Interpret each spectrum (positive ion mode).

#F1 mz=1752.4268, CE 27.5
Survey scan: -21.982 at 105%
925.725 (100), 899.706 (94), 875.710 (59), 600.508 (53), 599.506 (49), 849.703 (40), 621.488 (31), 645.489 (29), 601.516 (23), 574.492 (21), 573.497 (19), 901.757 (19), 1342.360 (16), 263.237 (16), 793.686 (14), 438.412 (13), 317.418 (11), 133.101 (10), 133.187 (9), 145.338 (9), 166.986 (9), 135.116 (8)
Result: Ion formula C112H192NaO12+; adduct and structure open. This ion alone may not settle the call. Much of the strong signal is not assigned to this ion. RT = 1191 s

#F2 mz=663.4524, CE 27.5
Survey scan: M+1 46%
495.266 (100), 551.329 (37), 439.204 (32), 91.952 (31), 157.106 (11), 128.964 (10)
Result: [M+H]+ of C42H63O4P; probably Tris(2,4-di-tert-butylphenyl)phosphate, CC(C)(C)c1ccc(OP(=O)(Oc2ccc(C(C)(C)C)cc2C(C)(C)C)Oc2ccc(C(C)(C)C)cc2C(C)(C)C)c(C(C)(C)C)c1 or a near isomer. RT = 1189 s.
Assigned peaks: 551.329 C34H48O4P+ loss of C8H16; 495.266 C30H40O4P+ loss of C12H24; 439.204 C26H32O4P+
Ranked candidates for C42H63O4P [M+H]+: Tris(2,4-di-tert-butylphenyl)phosphate, CC(C)(C)c1ccc(OP(=O)(Oc2ccc(C(C)(C)C)cc2C(C)(C)C)Oc2ccc(C(C)(C)C)cc2C(C)(C)C)c(C(C)(C)C)c1: 0.38; tris(3,5-ditert-butylphenyl) phosphate, CC(C)(C)c1cc(OP(=O)(Oc2cc(C(C)(C)C)cc(C(C)(C)C)c2)Oc2cc(C(C)(C)C)cc(C(C)(C)C)c2)cc(C(C)(C)C)c1: 0.04; other: 0.58

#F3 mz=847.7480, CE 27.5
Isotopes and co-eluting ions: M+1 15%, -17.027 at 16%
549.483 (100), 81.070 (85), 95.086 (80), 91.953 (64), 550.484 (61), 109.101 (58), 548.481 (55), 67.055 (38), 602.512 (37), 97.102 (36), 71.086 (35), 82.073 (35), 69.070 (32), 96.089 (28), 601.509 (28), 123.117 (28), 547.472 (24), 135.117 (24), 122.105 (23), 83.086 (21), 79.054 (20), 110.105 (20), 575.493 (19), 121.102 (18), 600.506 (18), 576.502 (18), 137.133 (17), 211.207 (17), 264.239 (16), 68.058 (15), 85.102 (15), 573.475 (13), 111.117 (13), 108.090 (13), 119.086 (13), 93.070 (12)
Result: Best ion formula, uncertain: C52H99N2O6+. This ion alone may not settle the call. RT = 1191 s.
Assigned peaks: 602.512 C38H68NO4+; 576.502 C36H66NO4+; 550.484 C34H64NO4+; 549.483 C30H65N2O6+; 211.207 C14H27O+; 137.133 C10H17+; 135.117 C10H15+; 123.117 C9H15+; 121.102 C9H13+; 119.086 C9H11+; 111.117 C8H15+; 109.101 C8H13+; 97.102 C7H13+; 95.086 C7H11+; 93.070 C7H9+; 85.102 C6H13+; 83.086 C6H11+; 81.070 C6H9+; 79.054 C6H7+; 71.086 C5H11+; 69.070 C5H9+; 67.055 C5H7+

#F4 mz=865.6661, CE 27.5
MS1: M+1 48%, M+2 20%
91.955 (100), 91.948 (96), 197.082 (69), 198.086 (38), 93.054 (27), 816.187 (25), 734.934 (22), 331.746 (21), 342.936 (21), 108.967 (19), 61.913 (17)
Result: Ion formula C53H94KO6+; adduct and structure open. This ion alone may not settle the call. Much of the strong signal is not assigned to this ion. RT = 1188 s

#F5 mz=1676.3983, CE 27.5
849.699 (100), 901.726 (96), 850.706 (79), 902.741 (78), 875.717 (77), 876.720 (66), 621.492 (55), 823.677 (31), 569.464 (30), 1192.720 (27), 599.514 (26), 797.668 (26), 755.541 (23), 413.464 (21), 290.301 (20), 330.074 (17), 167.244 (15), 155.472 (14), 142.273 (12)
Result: Best ion formula, uncertain: C106H188NaO12+. This ion alone may not settle the call. Much of the strong signal is not assigned to this ion. RT = 1191 s

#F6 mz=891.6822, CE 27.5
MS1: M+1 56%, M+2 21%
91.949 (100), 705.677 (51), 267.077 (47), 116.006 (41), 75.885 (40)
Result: Best ion formula, uncertain: C55H96KO6+. This ion alone may not settle the call. Much of the strong signal is not assigned to this ion. RT = 1191 s

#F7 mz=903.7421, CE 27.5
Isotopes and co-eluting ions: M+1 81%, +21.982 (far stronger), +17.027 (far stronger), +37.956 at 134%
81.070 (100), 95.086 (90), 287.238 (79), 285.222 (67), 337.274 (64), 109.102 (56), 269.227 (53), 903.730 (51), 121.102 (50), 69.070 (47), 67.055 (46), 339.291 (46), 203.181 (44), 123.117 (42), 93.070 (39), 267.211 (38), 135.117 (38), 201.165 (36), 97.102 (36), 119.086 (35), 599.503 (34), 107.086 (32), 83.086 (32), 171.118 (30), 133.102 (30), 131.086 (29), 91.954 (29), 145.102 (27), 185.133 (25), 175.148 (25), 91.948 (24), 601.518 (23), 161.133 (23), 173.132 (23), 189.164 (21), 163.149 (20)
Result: Best ion formula, uncertain: C59H99O6+. RT = 1188 s.
Assigned peaks: 601.518 C39H69O4+; 599.503 C39H67O4+; 339.291 C21H39O3+; 337.274 C21H37O3+; 287.238 C20H31O+; 285.222 C20H29O+; 269.227 C20H29+; 267.211 C20H27+; 203.181 C15H23+; 201.165 C15H21+; 189.164 C14H21+; 185.133 C14H17+; 175.148 C13H19+; 173.132 C13H17+; 171.118 C13H15+; 163.149 C12H19+; 161.133 C12H17+; 145.102 C11H13+; 135.117 C10H15+; 133.102 C10H13+; 131.086 C10H11+; 123.117 C9H15+; 121.102 C9H13+; 119.086 C9H11+; 109.102 C8H13+; 107.086 C8H11+; 97.102 C7H13+; 95.086 C7H11+; 93.070 C7H9+; 83.086 C6H11+; 81.070 C6H9+; 69.070 C5H9+; 67.055 C5H7+

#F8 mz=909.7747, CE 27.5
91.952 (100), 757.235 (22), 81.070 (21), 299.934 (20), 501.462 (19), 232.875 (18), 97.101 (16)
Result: Best ion formula, uncertain: C58H102NO6+. What was isolated is the M+1 isotope of that ion. RT = 1188 s

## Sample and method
Acquired on: Thermo Q Exactive Orbitrap
Run type: pooled QC
This injection: chromatography: Reversed phase; Thermo Acclaim C30 (150 x 2.1mm,3um); material: Blood (plasma)
Project: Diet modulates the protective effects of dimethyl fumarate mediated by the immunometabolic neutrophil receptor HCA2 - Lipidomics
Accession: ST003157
